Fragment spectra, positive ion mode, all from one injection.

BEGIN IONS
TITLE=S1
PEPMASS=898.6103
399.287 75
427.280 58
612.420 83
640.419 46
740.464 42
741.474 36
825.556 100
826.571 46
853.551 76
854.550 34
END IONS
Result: Precursor loses C2H7N to 853.551. Formula: undetermined. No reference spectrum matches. Observed at 10.2 min.

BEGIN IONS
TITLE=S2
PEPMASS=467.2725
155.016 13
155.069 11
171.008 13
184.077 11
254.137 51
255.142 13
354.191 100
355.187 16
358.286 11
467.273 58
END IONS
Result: Likely formula C22H40N2O7 ([M+Na]+, ion C22H40N2NaO7+). Another ion of the same compound would help confirm this. Observed at 6.2 min.
Fragment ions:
- 155.069 C6H12NaO3+
- 184.077 C12H10NO+
- 254.137 C11H21NNaO4+
- 467.273 precursor

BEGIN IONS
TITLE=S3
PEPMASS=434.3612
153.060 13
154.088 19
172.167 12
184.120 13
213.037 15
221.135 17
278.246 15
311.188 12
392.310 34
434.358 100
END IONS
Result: Composition C25H49NNaO3+; not identified further. Another ion of the same compound would help confirm this. Observed at 9.9 min.

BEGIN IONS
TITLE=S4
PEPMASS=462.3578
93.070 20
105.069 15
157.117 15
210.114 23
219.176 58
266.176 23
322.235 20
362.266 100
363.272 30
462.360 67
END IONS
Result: Tentative composition C28H48NO4+. Observed at 5.7 min.
Fragment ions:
- 93.070 C7H9+
- 105.069 C8H9+
- 210.114 C11H16NO3+
- 219.176 C15H23O+
- 266.176 C15H24NO3+ (loss of C13H24O)
- 322.235 C19H32NO3+ (loss of C9H16O)
- 362.266 C22H36NO3+ (loss of C6H12O)
- 462.360 precursor
Candidates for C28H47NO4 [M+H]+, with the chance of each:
- CCCCc1cc(CCC(=O)OCCN2C(C)(C)CC(O)CC2(C)C)cc(CCCC)c1O, p=0.11
- something else, p=0.89

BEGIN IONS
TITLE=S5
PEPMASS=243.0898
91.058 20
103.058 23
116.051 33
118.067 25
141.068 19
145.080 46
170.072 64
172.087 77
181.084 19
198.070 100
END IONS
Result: Tentative composition C12H11N4O2+. Much of the strong signal is not assigned to this ion. Observed at 3.9 min.

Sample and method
Species named by the depositors: Homo sapiens
MS platform: maXis
Preparation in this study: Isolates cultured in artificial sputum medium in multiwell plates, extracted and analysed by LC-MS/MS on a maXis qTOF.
Sample: medium: artificial sputum medium; material: culture
Project: CF Strains ASM Media
